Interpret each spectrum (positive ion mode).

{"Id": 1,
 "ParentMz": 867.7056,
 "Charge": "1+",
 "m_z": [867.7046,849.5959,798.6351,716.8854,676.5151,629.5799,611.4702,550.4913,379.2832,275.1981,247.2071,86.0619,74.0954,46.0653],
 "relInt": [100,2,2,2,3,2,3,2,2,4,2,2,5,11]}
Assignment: Fragments with one fitting formula: 46.0653 C2H8N+.

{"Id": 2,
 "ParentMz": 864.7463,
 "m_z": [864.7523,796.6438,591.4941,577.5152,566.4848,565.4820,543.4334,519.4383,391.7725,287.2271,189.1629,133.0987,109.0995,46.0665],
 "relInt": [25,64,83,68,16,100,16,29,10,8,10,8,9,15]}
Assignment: Unknown.

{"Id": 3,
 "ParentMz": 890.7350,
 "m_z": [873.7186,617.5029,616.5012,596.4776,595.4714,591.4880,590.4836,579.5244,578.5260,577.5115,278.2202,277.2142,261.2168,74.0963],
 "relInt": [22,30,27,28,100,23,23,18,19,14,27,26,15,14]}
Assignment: Fragments with one fitting formula: 74.0963 C4H12N+.

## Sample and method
Source: Homo sapiens
MS platform: 6545 Q-TOF LC/MS
Project: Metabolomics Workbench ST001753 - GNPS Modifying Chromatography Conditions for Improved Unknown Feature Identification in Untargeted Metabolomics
